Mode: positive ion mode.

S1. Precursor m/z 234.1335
{83.050, 52}(C5H7O+) {97.065, 34}(C6H9O+) {99.044, 100}(C5H7O2+) {110.060, 30}(C6H8NO+) {111.044, 59}(C6H7O2+) {124.076, 30}(C7H10NO+) {125.060, 74}(C7H9O2+) {128.071, 44}(C6H10NO2+) {142.086, 77}(C7H12NO2+ (loss of C3H8O3)) {152.071, 30}(C8H10NO2+ (loss of C2H10O3)) {166.086, 30}(C9H12NO2+ (loss of CH8O3)) {170.081, 41}(C8H12NO3+ (loss of C2H8O2)) {184.097, 47}(C9H14NO3+ (loss of CH6O2)) {202.107, 79}(C9H16NO4+ (loss of CH4O)).
Best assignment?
Tentatively N-(4-hydroxy-2,5-dimethoxy-6-methyloxan-3-yl)acetamide, COC1OC(C)C(OC)C(O)C1NC(C)=O or a related isomer (C10H19NO5, [M+H]+). tR 83 s.

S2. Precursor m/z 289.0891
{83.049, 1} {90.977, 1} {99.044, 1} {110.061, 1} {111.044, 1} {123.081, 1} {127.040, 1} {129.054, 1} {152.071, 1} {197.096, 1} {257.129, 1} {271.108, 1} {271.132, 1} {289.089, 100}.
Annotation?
Ion formula C10H18NaO8+; adduct and structure open. This ion alone may not settle the call. tR 82 s.

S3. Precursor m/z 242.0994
{100.076, 5}(C5H10NO+) {108.081, 5}(C7H10N+) {136.075, 6}(C8H10NO+) {150.091, 4}(C9H12NO+ (loss of H5NaO4)) {164.106, 5} {168.102, 5}(C9H14NO2+ (loss of H3NaO3)) {168.138, 4} {182.080, 5} {182.117, 6} {201.074, 5}(C7H14NaO5+ (loss of C2H3N)) {224.091, 6} {224.126, 9} {224.163, 8} {242.099, 100}(C9H17NNaO5+ (precursor)).
Which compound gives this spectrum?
Ion formula probably C9H17NNaO5+. A better scan would help confirm this. tR 84 s.

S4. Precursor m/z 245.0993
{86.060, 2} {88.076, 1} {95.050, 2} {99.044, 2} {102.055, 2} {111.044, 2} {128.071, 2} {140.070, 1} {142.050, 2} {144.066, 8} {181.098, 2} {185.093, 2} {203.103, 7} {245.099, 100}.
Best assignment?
Ion formula probably C9H18NaO6+. A better scan would help confirm this. tR 83 s.

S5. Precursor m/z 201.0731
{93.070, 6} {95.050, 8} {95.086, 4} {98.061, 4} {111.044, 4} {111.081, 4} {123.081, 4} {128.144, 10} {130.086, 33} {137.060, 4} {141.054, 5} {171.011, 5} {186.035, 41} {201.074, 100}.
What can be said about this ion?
Likely formula C7H14O5 ([M+Na]+, ion C7H14NaO5+). tR 79 s.

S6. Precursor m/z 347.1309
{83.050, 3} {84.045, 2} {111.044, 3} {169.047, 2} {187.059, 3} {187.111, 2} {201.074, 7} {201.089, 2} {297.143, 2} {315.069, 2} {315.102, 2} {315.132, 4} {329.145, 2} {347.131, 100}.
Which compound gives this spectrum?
Precursor loses C6H10O4 to 201.074. Fragments with one fitting formula: 111.044 C6H7O2+, 84.045 C4H6NO+. tR 78 s.

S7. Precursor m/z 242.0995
{100.076, 3}(C5H10NO+) {108.081, 2}(C7H10N+) {150.091, 3}(C9H12NO+ (loss of H5NaO4)) {164.107, 2} {168.102, 4}(C9H14NO2+ (loss of H3NaO3)) {168.138, 4} {182.081, 3}(C9H12NO3+ (loss of H5NaO2)) {182.117, 3} {201.073, 3}(C7H14NaO5+ (loss of C2H3N)) {210.075, 4}(C8H13NNaO4+ (loss of CH4O)) {224.091, 5} {224.128, 3} {224.164, 4} {242.099, 100}(C9H17NNaO5+ (precursor)).
Best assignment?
Ion formula probably C9H17NNaO5+. A better scan would help confirm this. tR 78 s.

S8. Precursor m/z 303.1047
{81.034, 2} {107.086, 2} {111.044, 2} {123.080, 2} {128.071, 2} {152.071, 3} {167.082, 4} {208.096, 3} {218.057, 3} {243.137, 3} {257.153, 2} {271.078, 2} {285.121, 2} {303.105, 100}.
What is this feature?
Ion formula probably C11H20NaO8+. This ion alone may not settle the call. tR 81 s.

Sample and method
Source given for the study: environmental samples
MS platform: Q Exactive
This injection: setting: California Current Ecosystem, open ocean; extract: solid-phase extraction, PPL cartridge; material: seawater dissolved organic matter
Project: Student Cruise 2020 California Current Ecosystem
